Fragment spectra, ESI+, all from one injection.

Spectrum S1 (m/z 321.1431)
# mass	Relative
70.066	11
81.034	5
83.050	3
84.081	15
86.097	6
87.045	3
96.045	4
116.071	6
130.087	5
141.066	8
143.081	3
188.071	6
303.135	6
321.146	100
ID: Candidate ion formulas, none certain: C16H21N2O5+, score 0.81. The first would be C16H20N2O5 as [M+H]+. Assuming C16H21N2O5+: fragment formulas: 303.135 C16H19N2O4+, 188.071 C11H10NO2+, 143.081 C6H11N2O2+, 141.066 C6H9N2O2+, 130.087 C6H12NO2+, 116.071 C5H10NO2+, 96.045 C5H6NO+, 87.045 C4H7O2+, 86.097 C5H12N+, 84.081 C5H10N+, 83.050 C5H7O+, 81.034 C5H5O+, 70.066 C4H8N+. tR 0.6 min.

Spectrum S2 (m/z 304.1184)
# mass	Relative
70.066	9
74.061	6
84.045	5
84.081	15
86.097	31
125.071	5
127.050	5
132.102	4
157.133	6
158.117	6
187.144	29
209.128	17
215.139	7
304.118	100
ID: Low-mass fragments fit 127.050 C5H7N2O2+, 125.071 C6H9N2O+, 86.097 C5H12N+, 84.081 C5H10N+, 84.045 C4H6NO+, 74.061 C3H8NO+, 70.066 C4H8N+. tR 0.6 min.

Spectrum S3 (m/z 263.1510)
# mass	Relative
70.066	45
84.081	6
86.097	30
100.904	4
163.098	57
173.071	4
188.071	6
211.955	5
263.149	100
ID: Low-mass fragments fit 86.097 C5H12N+, 84.081 C5H10N+, 70.066 C4H8N+. Candidate ion formulas, none certain: C13H19N4O2+, score 0.14. tR 1.2 min.

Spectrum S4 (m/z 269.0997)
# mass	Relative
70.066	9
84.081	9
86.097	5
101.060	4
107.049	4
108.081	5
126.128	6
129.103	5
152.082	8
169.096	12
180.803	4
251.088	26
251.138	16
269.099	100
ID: Low-mass fragments fit 152.082 C7H10N3O+, 129.103 C6H13N2O+, 108.081 C7H10N+, 101.060 C5H9O2+, 86.097 C5H12N+, 84.081 C5H10N+, 70.066 C4H8N+. tR 0.8 min.

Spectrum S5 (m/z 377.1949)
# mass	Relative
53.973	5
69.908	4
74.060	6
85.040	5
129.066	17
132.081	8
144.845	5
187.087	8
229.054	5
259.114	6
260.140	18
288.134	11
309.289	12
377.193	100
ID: Low-mass fragments fit 132.081 C9H10N+, 129.066 C5H9N2O2+, 85.040 C3H5N2O+, 74.060 C3H8NO+. tR 1.7 min.

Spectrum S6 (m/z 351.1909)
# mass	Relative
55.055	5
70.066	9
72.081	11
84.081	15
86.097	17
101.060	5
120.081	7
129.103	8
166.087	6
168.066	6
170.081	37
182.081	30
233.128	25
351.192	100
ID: Ion C18H27N2O5+, likely [M+H]+ of C18H26N2O5; structure open. tR 2.3 min.
Peaks: 55.055 C4H7+; 70.066 C4H8N+; 72.081 C4H10N+; 84.081 C5H10N+; 86.097 C5H12N+; 101.060 C5H9O2+; 120.081 C8H10N+; 129.103 C6H13N2O+; 166.087 C9H12NO2+; 168.066 C8H10NO3+; 170.081 C8H12NO3+; 182.081 C9H12NO3+; 233.128 C13H17N2O2+; 351.192 C18H27N2O5+ precursor

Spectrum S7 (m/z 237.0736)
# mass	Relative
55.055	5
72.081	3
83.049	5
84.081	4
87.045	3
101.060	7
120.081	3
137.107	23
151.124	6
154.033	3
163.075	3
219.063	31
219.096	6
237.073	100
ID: Neutral losses: H2O to 219.063. Low-mass fragments fit 101.060 C5H9O2+, 87.045 C4H7O2+, 84.081 C5H10N+, 83.049 C5H7O+, 72.081 C4H10N+. tR 1.1 min.

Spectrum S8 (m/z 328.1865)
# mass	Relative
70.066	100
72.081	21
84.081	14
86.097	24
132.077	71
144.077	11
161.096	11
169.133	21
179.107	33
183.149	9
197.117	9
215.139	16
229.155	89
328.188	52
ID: Best ion formula, uncertain: C15H26N3O5+. Another ion of the same compound would help confirm this. tR 2.2 min.
Peaks: 70.066 C4H8N+; 72.081 C4H10N+; 84.081 C5H10N+; 86.097 C5H12N+; 132.077 C4H10N3O2+; 144.077 C5H10N3O2+; 161.096 C11H13O+; 169.133 C9H17N2O+; 179.107 C11H15O2+; 183.149 C10H19N2O+; 197.117 C11H17O3+; 215.139 C10H19N2O3+; 229.155 C11H21N2O3+ (loss of C4H5NO2); 328.188 C15H26N3O5+ precursor

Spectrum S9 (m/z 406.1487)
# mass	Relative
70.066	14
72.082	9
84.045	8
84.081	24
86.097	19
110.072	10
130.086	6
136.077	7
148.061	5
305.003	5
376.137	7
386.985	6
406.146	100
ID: Low-mass fragments fit 148.061 C5H10NO4+, 130.086 C6H12NO2+, 110.072 C5H8N3+, 86.097 C5H12N+, 84.081 C5H10N+, 84.045 C4H6NO+, 72.082 C4H10N+, 70.066 C4H8N+. tR 0.6 min.

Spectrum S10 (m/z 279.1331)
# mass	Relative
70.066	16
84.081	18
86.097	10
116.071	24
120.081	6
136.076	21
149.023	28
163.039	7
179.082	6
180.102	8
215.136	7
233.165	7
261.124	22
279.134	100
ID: Tentatively tyrosyl-proline, NC(Cc1ccc(O)cc1)C(=O)N1CCCC1C(=O)O or a related isomer (C14H18N2O4, [M+H]+). Class: Carboxylic acids and derivatives. A better scan would help confirm this. tR 0.7 min.
Peaks: 70.066 C4H8N+; 84.081 C5H10N+; 86.097 C5H12N+; 116.071 C5H10NO2+; 120.081 C8H10N+; 136.076 C8H10NO+; 149.023 C8H5O3+; 163.039 C9H7O3+; 179.082 C9H11N2O2+; 180.102 C10H14NO2+ (loss of C4H5NO2); 261.124 C14H17N2O3+ (loss of H2O); 279.134 C14H19N2O4+ precursor
Candidates for C14H18N2O4 [M+H]+, with the chance of each: 0.24 tyrosyl-proline, NC(Cc1ccc(O)cc1)C(=O)N1CCCC1C(=O)O; 0.18 prolyltyrosine, O=C(O)C(Cc1ccc(O)cc1)NC(=O)C1CCCN1; 0.08 NC(Cc1ccc(O)cc1)C(=O)OC(=O)C1CCCN1; 0.50 not listed

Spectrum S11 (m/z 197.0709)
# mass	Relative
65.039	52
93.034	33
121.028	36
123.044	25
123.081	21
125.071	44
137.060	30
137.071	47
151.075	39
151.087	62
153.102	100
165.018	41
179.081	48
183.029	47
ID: Low-mass fragments fit 65.039 C5H5+. tR 1.0 min.

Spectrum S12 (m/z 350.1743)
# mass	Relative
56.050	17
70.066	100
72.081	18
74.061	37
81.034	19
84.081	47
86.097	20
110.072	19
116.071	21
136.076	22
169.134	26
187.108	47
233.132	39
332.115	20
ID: Low-mass fragments fit 169.134 C9H17N2O+, 136.076 C8H10NO+, 116.071 C5H10NO2+, 110.072 C5H8N3+, 86.097 C5H12N+, 84.081 C5H10N+, 81.034 C5H5O+, 74.061 C3H8NO+, 72.081 C4H10N+, 70.066 C4H8N+. Candidate ion formulas, none certain: C14H28N3O5S+, score 0.11. tR 0.6 min.

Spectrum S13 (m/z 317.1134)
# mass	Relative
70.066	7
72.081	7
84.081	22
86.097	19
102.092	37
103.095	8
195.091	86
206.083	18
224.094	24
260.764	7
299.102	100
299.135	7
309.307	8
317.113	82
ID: Ion C16H17N2O5+, likely [M+H]+ of C16H16N2O5; structure open. tR 2.0 min.
Peaks: 70.066 C4H8N+; 72.081 C4H10N+; 84.081 C5H10N+; 195.091 C13H11N2+; 206.083 C14H10N2+•; 299.102 C16H15N2O4+ (loss of H2O); 317.113 C16H17N2O5+ precursor
Candidates for C16H16N2O5 [M+H]+, with the chance of each: 0.15 O=C(O)C(O)C(O)CC(O)c1nccc2c1[nH]c1ccccc12 (in silico); 0.85 not listed

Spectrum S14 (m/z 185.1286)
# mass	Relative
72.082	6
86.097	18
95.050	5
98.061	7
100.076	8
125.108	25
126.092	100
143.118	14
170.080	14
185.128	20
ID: Ion C9H17N2O2+, likely [M+H]+ of C9H16N2O2; structure open. tR 0.7 min.
Peaks: 72.082 C4H10N+; 86.097 C5H12N+ (loss of C4H5NO2); 95.050 C6H7O+ (loss of C3H10N2O); 98.061 C5H8NO+ (loss of C4H9NO); 100.076 C5H10NO+ (loss of C4H7NO); 125.108 C7H13N2+ (loss of C2H4O2); 126.092 C7H12NO+ (loss of C2H5NO); 143.118 C7H15N2O+ (loss of C2H2O); 185.128 C9H17N2O2+ precursor
Candidates for C9H16N2O2 [M+H]+, with the chance of each: 0.25 N-[3-(2-oxopyrrolidin-1-yl)propyl]acetamide, CC(=O)NCCCN1CCCC1=O; 0.03 N-(4-acetamidobutyl)prop-2-enamide, C=CC(=O)NCCCCNC(C)=O (in silico); 0.72 not listed

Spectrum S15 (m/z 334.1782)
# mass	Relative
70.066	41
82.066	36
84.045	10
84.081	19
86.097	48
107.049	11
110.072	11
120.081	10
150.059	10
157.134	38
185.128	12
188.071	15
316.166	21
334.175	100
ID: Low-mass fragments fit 157.134 C8H17N2O+, 120.081 C8H10N+, 110.072 C5H8N3+, 107.049 C7H7O+, 86.097 C5H12N+, 84.081 C5H10N+, 84.045 C4H6NO+, 82.066 C5H8N+, 70.066 C4H8N+. tR 2.1 min.

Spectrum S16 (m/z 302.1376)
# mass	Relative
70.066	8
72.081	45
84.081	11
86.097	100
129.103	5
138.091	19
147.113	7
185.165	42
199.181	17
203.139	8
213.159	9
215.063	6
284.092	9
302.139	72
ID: Low-mass fragments fit 147.113 C6H15N2O2+, 138.091 C8H12NO+, 86.097 C5H12N+, 84.081 C5H10N+, 72.081 C4H10N+, 70.066 C4H8N+. tR 0.8 min.

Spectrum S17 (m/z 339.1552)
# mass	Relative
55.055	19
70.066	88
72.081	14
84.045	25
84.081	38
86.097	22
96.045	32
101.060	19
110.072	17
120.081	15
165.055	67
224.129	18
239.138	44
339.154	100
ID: Low-mass fragments fit 120.081 C8H10N+, 110.072 C5H8N3+, 101.060 C5H9O2+, 96.045 C5H6NO+, 86.097 C5H12N+, 84.081 C5H10N+, 84.045 C4H6NO+, 72.081 C4H10N+, 70.066 C4H8N+, 55.055 C4H7+. Candidate ion formulas, none certain: C16H23N2O6+, score 0.31. tR 2.1 min.

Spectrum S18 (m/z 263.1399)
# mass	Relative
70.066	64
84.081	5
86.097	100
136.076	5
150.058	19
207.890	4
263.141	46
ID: Low-mass fragments fit 136.076 C8H10NO+, 86.097 C5H12N+, 70.066 C4H8N+. tR 1.1 min.

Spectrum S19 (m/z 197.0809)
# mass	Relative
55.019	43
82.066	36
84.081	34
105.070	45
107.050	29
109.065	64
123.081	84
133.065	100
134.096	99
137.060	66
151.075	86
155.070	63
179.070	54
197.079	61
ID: Neutral losses: CH2O2 to 151.075, C2H4O2 to 137.060, CH2O2 + H2O to 133.065, C2H2O3 to 123.081. Low-mass fragments fit 134.096 C9H12N+, 123.081 C8H11O+, 109.065 C7H9O+, 107.050 C7H7O+, 105.070 C8H9+, 55.019 C3H3O+. tR 1.3 min.

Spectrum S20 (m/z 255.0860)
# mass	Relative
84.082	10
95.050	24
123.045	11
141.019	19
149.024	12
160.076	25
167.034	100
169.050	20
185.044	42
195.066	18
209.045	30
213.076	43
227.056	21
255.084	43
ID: Neutral losses: C2H4 to 227.056, C2H2O to 213.076, C2H6O to 209.045, C2H4O2 to 195.066. Low-mass fragments fit 141.019 C6H5O4+, 123.045 C7H7O2+, 95.050 C6H7O+. tR 1.1 min.

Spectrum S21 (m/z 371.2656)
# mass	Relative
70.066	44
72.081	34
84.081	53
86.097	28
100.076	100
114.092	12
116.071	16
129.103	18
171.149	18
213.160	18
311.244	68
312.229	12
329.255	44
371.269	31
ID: Low-mass fragments fit 129.103 C6H13N2O+, 116.071 C5H10NO2+, 114.092 C6H12NO+, 100.076 C5H10NO+, 86.097 C5H12N+, 84.081 C5H10N+, 72.081 C4H10N+, 70.066 C4H8N+. tR 2.2 min.

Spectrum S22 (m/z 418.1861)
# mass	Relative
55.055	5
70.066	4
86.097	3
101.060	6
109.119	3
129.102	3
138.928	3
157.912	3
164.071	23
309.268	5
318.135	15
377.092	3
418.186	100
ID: Candidate ion formulas, none certain: C22H28NO7+, score 0.65. Assuming C22H28NO7+: main product ions: 318.135 C17H20NO5+, 164.071 C9H10NO2+, 101.060 C5H9O2+, 55.055 C4H7+. tR 1.1 min.

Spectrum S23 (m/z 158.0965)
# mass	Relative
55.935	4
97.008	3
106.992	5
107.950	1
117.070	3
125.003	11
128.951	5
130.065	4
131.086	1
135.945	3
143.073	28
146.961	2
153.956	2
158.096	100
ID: Best ion formula, uncertain: C11H12N+. May be an in-source fragment. tR 1.7 min.
Peaks: 117.070 C9H9+ (loss of C2H3N); 130.065 C9H8N+ (loss of C2H4); 131.086 C10H11+ (loss of HCN); 143.073 C10H9N+•; 158.096 C11H12N+ precursor

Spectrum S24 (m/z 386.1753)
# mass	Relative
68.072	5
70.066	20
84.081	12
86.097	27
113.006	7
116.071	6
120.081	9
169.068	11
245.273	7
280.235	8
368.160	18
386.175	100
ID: Low-mass fragments fit 120.081 C8H10N+, 116.071 C5H10NO2+, 86.097 C5H12N+, 84.081 C5H10N+, 70.066 C4H8N+. tR 2.0 min.

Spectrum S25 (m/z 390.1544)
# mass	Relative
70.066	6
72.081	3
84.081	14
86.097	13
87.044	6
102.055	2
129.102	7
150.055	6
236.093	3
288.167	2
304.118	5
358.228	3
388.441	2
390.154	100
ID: Low-mass fragments fit 129.102 C6H13N2O+, 102.055 C4H8NO2+, 87.044 C4H7O2+, 86.097 C5H12N+, 84.081 C5H10N+, 72.081 C4H10N+, 70.066 C4H8N+. tR 0.6 min.

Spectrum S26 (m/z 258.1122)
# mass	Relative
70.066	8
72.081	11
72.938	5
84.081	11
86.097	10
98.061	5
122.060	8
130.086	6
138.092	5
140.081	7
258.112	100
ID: Best ion formula, uncertain: C15H16NO3+. tR 0.9 min.
Peaks: 70.066 C4H8N+; 72.081 C4H10N+; 84.081 C5H10N+; 98.061 C5H8NO+; 122.060 C7H8NO+; 138.092 C8H12NO+; 258.112 C15H16NO3+ precursor

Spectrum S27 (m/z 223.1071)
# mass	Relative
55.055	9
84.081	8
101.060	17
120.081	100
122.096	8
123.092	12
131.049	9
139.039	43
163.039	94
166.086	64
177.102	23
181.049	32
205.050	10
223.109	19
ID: [M+H]+ of C11H14N2O3; probably Glycyl-phenylalanine, NCC(=O)NC(Cc1ccccc1)C(=O)O or a near isomer. Class: Carboxylic acids and derivatives. tR 0.8 min.
Peaks: 55.055 C4H7+; 84.081 C5H10N+; 101.060 C5H9O2+; 120.081 C8H10N+; 122.096 C8H12N+; 123.092 C7H11N2+; 131.049 C9H7O+ (loss of C2H8N2O2); 139.039 C7H7O3+ (loss of C4H8N2); 163.039 C9H7O3+ (loss of C2H8N2); 166.086 C9H12NO2+ (loss of C2H3NO); 177.102 C10H13N2O+ (loss of CH2O2); 223.109 C11H15N2O3+ precursor
Candidates for C11H14N2O3 [M+H]+, with the chance of each: 0.89 Glycyl-phenylalanine, NCC(=O)NC(Cc1ccccc1)C(=O)O; 0.11 not listed

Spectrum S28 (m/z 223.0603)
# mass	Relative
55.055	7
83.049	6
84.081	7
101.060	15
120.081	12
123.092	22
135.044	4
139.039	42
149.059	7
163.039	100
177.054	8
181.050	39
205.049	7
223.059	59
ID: Neutral losses: C2H2O to 181.050, C2H4O2 to 163.039. Candidate ion formulas, none certain: C11H11O5+, score 0.93. The first would be C11H10O5 as [M+H]+. Assuming C11H11O5+: main product ions: 181.050 C9H9O4+, 177.054 C10H9O3+, 163.039 C9H7O3+, 149.059 C9H9O2+, 139.039 C7H7O3+, 135.044 C8H7O2+, 83.049 C5H7O+, 55.055 C4H7+. tR 0.7 min.

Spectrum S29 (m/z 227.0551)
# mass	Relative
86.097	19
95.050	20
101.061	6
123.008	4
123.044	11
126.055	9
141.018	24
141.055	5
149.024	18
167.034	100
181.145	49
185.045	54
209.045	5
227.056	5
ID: Neutral losses: C2H2O to 185.045, C2H4O2 to 167.034. Low-mass fragments fit 123.044 C7H7O2+, 95.050 C6H7O+. tR 1.1 min.

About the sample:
Source: Homo sapiens
Mass spectrometer: Q Exactive
Study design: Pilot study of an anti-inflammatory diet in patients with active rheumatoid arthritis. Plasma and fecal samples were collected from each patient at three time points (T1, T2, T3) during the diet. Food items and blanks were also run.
Run details: method: C18 reverse phase, ESI positive, Q Exactive; treatment: anti-inflammatory diet; time: visit T2; material: feces; extract: methanol-water (1:1); clinical group: rheumatoid arthritis
Dataset: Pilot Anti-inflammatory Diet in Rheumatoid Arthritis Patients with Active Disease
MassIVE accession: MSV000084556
